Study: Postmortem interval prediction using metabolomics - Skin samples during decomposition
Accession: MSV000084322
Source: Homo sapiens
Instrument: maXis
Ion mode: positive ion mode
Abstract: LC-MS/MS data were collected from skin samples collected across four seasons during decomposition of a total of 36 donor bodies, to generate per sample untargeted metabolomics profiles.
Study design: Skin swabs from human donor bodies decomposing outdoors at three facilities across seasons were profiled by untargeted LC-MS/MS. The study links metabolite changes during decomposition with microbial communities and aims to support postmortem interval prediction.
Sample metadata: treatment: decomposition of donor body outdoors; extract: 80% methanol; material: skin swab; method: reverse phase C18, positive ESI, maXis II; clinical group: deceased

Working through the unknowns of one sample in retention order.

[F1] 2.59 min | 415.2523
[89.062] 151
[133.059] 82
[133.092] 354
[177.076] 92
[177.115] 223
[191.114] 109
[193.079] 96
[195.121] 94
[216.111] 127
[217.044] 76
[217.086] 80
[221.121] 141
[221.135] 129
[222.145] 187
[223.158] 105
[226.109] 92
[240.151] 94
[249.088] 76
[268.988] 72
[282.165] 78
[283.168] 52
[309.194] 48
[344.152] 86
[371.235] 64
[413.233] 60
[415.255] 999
Tentative composition C18H39O10+. A better scan would help confirm this.

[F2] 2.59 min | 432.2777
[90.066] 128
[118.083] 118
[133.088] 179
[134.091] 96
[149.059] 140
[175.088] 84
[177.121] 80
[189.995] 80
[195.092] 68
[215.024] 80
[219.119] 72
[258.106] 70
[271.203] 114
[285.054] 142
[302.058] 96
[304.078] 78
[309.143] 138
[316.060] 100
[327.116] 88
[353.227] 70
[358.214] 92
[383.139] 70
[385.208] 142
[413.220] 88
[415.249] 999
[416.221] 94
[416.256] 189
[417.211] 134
Tentative composition C18H42NO10+. Another ion of the same compound would help confirm this. (p = 0.77).
Annotated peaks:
- 149.059: C9H9O2+
- 219.119: C17H15+
- 415.249: C18H39O10+ (NH3 lost)

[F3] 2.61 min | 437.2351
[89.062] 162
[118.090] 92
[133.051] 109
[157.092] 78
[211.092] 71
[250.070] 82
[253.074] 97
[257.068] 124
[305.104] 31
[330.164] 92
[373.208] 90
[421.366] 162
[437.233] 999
Composition C18H38NaO10+; not identified further. Another ion of the same compound would help confirm this.

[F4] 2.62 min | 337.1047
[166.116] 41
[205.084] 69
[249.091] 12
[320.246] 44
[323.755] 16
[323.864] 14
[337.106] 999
Composition C18H18NaO5+; not identified further. Another ion of the same compound would help confirm this.

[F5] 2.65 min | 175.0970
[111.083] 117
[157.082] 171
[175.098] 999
Composition C8H15O4+; not identified further. A better scan would help confirm this.

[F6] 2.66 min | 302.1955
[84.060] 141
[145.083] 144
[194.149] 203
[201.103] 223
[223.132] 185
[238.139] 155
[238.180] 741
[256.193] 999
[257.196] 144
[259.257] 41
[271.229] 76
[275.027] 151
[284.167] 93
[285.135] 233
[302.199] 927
Tentative composition C15H28NO5+. (p = 0.68).
Annotated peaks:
- 223.132: C13H19O3+ (C2H9NO2 lost)
- 238.180: C14H24NO2+ (CH2O2 + H2O lost)
- 256.193: C14H26NO3+ (CH2O2 lost)
- 302.199: precursor

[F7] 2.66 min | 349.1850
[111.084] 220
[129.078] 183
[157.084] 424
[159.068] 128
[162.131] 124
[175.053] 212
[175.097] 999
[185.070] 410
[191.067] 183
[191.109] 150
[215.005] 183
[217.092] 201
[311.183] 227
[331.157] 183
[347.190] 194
Tentative composition C16H29O8+. Another ion of the same compound would help confirm this. Some main peaks are unassigned, so the spectrum may be mixed.

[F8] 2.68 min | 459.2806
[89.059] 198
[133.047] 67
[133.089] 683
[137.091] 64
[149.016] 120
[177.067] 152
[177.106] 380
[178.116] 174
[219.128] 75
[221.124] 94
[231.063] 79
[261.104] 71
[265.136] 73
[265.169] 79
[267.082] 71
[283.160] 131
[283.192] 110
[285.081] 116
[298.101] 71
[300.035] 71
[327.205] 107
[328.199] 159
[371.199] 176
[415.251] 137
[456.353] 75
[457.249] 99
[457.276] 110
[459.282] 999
Composition C20H43O11+; not identified further. A better scan would help confirm this. Some main peaks are unassigned, so the spectrum may be mixed.

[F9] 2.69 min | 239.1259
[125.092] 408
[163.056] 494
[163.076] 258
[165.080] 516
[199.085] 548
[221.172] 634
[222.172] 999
Composition C13H19O4+; not identified further. A better scan would help confirm this.

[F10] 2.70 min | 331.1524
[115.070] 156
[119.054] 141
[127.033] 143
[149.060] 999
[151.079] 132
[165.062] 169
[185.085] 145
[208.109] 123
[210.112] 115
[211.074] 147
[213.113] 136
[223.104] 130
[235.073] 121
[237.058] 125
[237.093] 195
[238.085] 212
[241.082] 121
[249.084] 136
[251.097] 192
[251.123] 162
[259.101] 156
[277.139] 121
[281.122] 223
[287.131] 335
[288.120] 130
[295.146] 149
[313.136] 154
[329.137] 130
Tentative composition C19H23O5+. Some main peaks are unassigned, so the spectrum may be mixed.

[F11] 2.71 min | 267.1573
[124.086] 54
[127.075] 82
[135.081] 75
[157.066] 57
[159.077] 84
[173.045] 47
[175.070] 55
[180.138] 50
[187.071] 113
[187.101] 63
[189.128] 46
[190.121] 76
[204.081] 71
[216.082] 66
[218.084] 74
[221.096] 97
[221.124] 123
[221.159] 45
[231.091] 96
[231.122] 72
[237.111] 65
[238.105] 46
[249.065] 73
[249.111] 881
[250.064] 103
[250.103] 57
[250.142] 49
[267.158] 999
Tentative composition C15H23O4+. A better scan would help confirm this. Some main peaks are unassigned, so the spectrum may be mixed.

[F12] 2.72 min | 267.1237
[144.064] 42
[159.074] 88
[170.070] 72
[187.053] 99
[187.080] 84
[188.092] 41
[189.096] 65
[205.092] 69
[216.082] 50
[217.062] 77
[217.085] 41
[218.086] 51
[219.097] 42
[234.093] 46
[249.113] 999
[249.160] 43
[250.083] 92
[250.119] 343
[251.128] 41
Tentative composition C14H19O5+. May be an in-source fragment. (p = 0.68).
Annotated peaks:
- 217.085: C13H13O3+ (CH6O2 lost)
- 249.113: C14H17O4+ (H2O lost)

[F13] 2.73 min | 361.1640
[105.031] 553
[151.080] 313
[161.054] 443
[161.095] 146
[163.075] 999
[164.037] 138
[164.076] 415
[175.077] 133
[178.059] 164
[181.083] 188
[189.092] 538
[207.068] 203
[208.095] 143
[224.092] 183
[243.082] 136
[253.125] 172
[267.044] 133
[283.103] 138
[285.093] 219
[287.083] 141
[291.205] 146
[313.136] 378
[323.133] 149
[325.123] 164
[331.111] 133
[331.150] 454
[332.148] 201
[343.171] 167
Tentative composition C20H25O6+. A better scan would help confirm this. Some main peaks are unassigned, so the spectrum may be mixed.

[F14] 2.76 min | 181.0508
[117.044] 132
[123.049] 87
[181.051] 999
Tentative composition C9H9O4+. May be an in-source fragment.

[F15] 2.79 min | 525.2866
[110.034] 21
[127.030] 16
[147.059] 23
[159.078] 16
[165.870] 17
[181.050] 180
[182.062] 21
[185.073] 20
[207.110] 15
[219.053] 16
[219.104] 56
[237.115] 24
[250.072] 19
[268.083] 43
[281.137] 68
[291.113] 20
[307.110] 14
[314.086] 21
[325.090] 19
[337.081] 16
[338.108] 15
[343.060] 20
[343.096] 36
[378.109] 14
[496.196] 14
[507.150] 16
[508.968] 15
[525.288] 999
Likely undecaethylene glycol, OCCOCCOCCOCCOCCOCCOCCOCCOCCOCCOCCO (C22H46O12, [M+Na]+). Another ion of the same compound would help confirm this. (p = 0.76).
Annotated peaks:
- 181.050: C9H9O4+
- 219.104: C13H15O3+
- 237.115: C13H17O4+
- 525.288: precursor

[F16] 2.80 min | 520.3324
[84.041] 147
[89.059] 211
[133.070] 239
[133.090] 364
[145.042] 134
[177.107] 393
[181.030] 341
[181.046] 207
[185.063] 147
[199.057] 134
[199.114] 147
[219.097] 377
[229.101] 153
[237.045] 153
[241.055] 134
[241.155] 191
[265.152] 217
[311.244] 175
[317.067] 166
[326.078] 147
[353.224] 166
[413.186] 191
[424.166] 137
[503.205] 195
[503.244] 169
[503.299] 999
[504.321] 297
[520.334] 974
Tentative composition C22H50NO12+. A better scan would help confirm this.

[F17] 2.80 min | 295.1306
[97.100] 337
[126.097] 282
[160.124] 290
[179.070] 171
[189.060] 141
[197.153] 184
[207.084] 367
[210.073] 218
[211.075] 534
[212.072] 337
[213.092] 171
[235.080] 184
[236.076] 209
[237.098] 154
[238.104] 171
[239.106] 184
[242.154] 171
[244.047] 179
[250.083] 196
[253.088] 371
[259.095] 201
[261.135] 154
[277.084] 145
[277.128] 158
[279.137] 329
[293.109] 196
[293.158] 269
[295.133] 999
Precursor loses H3PO4 to 197.153. By mass alone: 97.100 C7H13+.

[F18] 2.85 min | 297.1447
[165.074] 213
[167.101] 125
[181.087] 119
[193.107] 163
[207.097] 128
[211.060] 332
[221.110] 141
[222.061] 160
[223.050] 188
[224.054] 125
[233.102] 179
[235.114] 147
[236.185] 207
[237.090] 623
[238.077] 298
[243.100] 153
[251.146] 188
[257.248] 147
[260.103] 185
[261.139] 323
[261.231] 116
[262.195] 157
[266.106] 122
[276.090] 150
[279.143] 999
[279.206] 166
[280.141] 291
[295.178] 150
Tentative composition C19H21O3+. A better scan would help confirm this. Some main peaks are unassigned, so the spectrum may be mixed.

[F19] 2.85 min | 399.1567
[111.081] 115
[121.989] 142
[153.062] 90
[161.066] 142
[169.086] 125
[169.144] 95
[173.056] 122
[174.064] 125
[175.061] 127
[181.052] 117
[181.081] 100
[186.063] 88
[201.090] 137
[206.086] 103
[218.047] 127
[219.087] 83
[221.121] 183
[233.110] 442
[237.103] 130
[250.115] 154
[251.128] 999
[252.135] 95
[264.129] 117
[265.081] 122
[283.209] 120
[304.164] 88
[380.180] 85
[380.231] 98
Precursor loses C6H10O5 to 237.103. Formula candidates: C18H27N2O6S+, score 0.13.
